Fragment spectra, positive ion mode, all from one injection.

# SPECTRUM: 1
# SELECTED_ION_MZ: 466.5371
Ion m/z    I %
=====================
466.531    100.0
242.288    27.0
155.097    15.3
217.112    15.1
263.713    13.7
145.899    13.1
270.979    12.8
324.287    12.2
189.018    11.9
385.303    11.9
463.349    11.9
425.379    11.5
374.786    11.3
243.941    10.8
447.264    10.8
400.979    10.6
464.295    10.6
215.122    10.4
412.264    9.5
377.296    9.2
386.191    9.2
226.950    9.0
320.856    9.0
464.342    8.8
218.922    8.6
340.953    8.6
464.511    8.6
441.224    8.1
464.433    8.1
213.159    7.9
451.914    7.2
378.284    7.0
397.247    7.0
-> Best ion formula, uncertain: C32H68N+. A better scan would help confirm this. Some main peaks are unassigned, so the spectrum may be mixed. Elutes at 13.2 min.

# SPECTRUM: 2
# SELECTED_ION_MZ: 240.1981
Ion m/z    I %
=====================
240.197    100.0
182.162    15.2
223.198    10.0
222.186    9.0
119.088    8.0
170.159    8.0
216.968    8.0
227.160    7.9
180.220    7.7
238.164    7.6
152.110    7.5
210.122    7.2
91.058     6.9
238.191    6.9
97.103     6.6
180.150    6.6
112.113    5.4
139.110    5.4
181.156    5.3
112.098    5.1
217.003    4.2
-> Best ion formula, uncertain: C14H26NO2+. A better scan would help confirm this. Elutes at 13.2 min.

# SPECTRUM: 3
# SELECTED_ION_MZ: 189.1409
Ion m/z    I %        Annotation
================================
134.096    100.0      C9H12N+ (loss of C3H5N)
189.139    96.0       C12H17N2+ (precursor)
149.119    79.5
159.096    11.6
135.097    11.4
150.129    10.8
120.080    10.6       C8H10N+ (loss of C4H7N)
148.117    10.4
149.070    9.9
160.101    9.9
100.955    9.7
185.069    9.1
175.137    8.3
145.083    7.0
185.113    6.8
170.200    5.9
-> Likely formula C12H16N2 ([M+H]+, ion C12H17N2+). A better scan would help confirm this. Elutes at 13.2 min.
Structure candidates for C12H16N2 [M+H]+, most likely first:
2-(N,2,4,6-tetramethylanilino)acetonitrile, Cc1cc(C)c(N(C)CC#N)c(C)c1 (27%)
none of these (73%)

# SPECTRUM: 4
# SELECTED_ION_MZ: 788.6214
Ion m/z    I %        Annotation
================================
184.074    100.0
788.610    16.3       C44H87NO8P+ (precursor)
226.958    8.9
725.548    8.6        C42H78O7P+ (loss of C2H9NO)
185.079    7.1
785.515    6.1
785.613    5.3
542.489    5.1
583.887    4.7
327.229    4.5
601.577    4.5
216.925    4.4
655.833    4.4
786.600    4.3
234.943    4.2
213.037    4.0
580.536    4.0
115.861    3.9
277.193    3.9
786.694    3.8
417.274    3.7
725.598    3.7
785.568    3.7
504.292    3.6
516.932    3.5
650.589    3.3
161.072    3.3
250.180    3.3
200.947    3.2
315.005    3.2
770.543    3.2
619.486    3.1
785.629    3.1
362.919    3.1
472.908    3.0
563.440    3.0
-> Likely formula C44H86NO8P ([M+H]+, ion C44H87NO8P+). Class: Glycerophospholipids. Elutes at 13.2 min.

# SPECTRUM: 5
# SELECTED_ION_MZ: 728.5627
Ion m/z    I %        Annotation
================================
587.537    100.0      C39H71O3+
589.555    80.8       C39H73O3+
728.556    71.6
726.551    59.3
725.558    36.8
542.492    33.4       C36H64NO2+
590.558    28.5
588.545    25.2       C35H75NO3P+
226.955    17.7
591.567    16.7
184.072    14.5       C5H15NO4P+
683.509    14.4
726.466    13.3
181.199    11.8
391.264    11.7
133.099    11.3
564.541    11.3
593.816    11.3
724.520    11.2
167.982    11.0
307.284    10.8
173.018    10.3
523.022    10.3
391.303    10.1
185.993    10.0       C6H5NO4P+
97.100     9.6        C7H13+
120.969    9.6        C2H2O4P+
147.113    9.6
190.142    9.6        C9H20NO3+
512.890    9.6
557.343    9.5
660.482    9.5
666.456    9.5
110.103    9.1
135.004    9.0
544.505    8.8
-> Best ion formula, uncertain: C41H79NO7P+. Elutes at 13.2 min.

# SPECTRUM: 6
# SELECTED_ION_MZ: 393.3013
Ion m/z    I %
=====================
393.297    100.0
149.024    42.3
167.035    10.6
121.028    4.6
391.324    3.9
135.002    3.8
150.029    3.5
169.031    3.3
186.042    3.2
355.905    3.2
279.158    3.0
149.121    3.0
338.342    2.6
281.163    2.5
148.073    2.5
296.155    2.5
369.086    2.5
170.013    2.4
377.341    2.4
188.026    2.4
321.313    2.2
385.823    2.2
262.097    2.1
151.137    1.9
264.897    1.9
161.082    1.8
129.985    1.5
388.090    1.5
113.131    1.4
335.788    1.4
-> Best ion formula, uncertain: C22H42NaO4+. A better scan would help confirm this. Elutes at 13.3 min.

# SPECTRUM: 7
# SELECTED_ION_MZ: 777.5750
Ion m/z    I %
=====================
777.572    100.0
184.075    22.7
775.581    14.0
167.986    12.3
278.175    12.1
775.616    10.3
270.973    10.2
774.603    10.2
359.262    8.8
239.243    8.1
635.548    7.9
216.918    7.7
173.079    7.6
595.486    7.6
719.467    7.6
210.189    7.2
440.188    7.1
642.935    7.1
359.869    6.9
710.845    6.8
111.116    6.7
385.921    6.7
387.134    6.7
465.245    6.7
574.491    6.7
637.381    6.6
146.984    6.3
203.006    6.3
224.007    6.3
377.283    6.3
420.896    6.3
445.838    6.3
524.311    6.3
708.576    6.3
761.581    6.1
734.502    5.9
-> Neutral losses: C8H13NO5 to 574.491. By mass alone: 111.116 C8H15+. Elutes at 13.3 min.

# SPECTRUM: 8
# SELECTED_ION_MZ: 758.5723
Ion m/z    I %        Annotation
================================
184.073    100.0      C5H15NO4P+
758.563    41.1       C42H81NO8P+ (precursor)
185.075    12.6
757.008    9.7
125.000    7.4        C2H6O4P+
689.524    7.1
756.546    6.7
754.580    6.2
540.363    5.3        C26H55NO8P+
754.560    4.9
135.115    4.8        C10H15+
226.951    4.8
539.429    4.7
634.881    4.4
213.113    4.2        C11H17O4+
592.542    4.2
689.485    4.2
313.220    4.1
492.272    4.1        C23H43NO8P+
186.077    4.0
249.166    4.0        C12H25O5+
255.928    4.0
548.406    3.9
302.206    3.9
753.550    3.9
132.984    3.8
264.273    3.8
105.069    3.7
215.151    3.7
227.956    3.7
391.165    3.7
258.904    3.6
330.297    3.6
498.352    3.6
690.524    3.6
755.039    3.6
-> Likely formula C42H80NO8P ([M+H]+, ion C42H81NO8P+). Class: Glycerophospholipids. Elutes at 13.3 min.

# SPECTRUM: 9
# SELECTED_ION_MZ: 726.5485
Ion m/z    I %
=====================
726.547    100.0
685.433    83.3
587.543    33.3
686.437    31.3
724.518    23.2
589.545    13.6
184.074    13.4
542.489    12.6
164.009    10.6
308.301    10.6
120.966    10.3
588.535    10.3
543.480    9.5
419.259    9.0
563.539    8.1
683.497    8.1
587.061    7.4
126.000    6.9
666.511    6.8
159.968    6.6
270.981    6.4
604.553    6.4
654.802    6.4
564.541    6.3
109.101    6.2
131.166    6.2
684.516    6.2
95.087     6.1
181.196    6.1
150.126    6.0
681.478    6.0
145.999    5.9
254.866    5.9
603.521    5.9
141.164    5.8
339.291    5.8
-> Best ion formula, uncertain: C39H78NNaO7P+. This ion alone may not settle the call. Elutes at 13.4 min.

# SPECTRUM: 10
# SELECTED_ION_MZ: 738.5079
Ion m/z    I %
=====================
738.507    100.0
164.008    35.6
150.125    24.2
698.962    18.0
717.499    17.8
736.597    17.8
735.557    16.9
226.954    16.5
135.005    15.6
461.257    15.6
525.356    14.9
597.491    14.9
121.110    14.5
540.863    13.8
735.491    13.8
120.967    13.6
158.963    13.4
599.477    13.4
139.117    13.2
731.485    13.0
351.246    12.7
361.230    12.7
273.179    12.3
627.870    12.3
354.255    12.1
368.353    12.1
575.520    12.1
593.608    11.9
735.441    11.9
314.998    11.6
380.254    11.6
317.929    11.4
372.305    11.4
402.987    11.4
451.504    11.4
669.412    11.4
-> A weak lead: PE 34:2, C39H74NO8P, [M+Na]+. Elutes at 13.4 min.

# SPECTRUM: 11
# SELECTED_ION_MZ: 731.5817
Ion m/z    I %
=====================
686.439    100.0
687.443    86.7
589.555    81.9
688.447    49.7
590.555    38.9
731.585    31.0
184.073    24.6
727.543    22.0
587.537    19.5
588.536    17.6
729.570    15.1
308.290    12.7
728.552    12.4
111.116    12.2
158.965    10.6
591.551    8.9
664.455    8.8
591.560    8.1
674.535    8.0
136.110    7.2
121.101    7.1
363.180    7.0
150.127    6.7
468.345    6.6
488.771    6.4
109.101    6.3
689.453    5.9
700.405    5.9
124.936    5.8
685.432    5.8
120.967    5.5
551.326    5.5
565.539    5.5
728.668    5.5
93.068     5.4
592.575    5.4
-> Best ion formula, uncertain: C41H81NO7P+. The selected precursor is its M+1 isotope peak. Elutes at 13.5 min.

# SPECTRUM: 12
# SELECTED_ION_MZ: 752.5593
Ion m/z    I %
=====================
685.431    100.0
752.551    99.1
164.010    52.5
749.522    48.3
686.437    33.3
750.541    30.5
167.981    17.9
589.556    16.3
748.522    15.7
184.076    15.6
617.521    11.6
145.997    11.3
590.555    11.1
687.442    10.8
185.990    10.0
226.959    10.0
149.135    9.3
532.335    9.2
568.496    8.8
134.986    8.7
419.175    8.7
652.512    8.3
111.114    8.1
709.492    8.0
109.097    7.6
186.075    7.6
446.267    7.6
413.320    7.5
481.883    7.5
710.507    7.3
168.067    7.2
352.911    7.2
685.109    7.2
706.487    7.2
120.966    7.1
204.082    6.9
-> The ion is C41H80NNaO7P+. This ion alone may not settle the call. Elutes at 13.5 min.

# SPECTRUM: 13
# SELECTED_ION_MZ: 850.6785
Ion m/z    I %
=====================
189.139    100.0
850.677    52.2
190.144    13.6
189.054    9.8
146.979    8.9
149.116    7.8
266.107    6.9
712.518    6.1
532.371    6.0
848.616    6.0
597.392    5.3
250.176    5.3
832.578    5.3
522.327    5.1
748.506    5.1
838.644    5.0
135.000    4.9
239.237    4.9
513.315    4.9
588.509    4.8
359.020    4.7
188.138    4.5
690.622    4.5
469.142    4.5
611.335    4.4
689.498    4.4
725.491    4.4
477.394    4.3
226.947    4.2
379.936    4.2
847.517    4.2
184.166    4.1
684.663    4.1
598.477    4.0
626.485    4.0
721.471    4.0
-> Best ion formula, uncertain: C48H93NNaO9+. This ion alone may not settle the call. Some main peaks are unassigned, so the spectrum may be mixed. Elutes at 13.6 min.

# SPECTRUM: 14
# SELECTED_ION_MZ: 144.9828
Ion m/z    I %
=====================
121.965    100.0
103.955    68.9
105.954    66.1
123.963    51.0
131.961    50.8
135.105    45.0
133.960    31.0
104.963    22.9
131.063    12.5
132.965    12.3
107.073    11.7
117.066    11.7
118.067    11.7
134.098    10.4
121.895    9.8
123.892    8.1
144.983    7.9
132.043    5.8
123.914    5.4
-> Likely inorganic or metal-containing ion. Elutes at 13.7 min.

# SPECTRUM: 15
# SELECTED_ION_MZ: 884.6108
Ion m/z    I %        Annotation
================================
217.106    100.0
218.109    49.6
226.951    28.4
749.530    19.9
884.609    18.6       C46H87NNaO13+ (precursor)
225.143    16.2       C11H22NaO3+
53.069     14.8
226.220    14.0
541.929    14.0
748.529    14.0
328.091    13.5
392.896    13.3
239.182    13.1       C18H23+
220.116    12.7
551.323    12.7       C28H48NaO9+
135.005    12.4       C5H4NaO3+
683.481    12.0
193.126    11.8
175.952    11.6
286.899    11.6
380.957    11.6
614.395    11.6       C32H56NO10+
235.066    11.4
413.915    11.4
799.605    11.4
473.939    11.1
816.474    11.1
552.365    10.9
813.639    10.9
682.539    10.7
717.446    10.7
751.598    10.7
597.314    10.5
598.852    10.5
571.671    10.3
639.443    10.3
-> A weak lead: Hex2Cer 34:1;O2, C46H87NO13, [M+Na]+. This ion alone may not settle the call. Elutes at 13.7 min.

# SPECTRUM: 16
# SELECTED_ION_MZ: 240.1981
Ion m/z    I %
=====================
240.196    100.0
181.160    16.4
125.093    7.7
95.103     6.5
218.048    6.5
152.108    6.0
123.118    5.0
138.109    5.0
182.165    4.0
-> Best ion formula, uncertain: C14H26NO2+. A better scan would help confirm this. Elutes at 13.7 min.

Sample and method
Source: Veillonella oral taxon 158
Acquired on: maXis
Preparation in this study: Biofilm ethyl acetate extraction, then acetonitrile/methanol; UHPLC Kinetex C18 with maXis qTOF, positive ESI, m/z 100-2000, data-dependent MS/MS.
Material: biofilm extract
Project: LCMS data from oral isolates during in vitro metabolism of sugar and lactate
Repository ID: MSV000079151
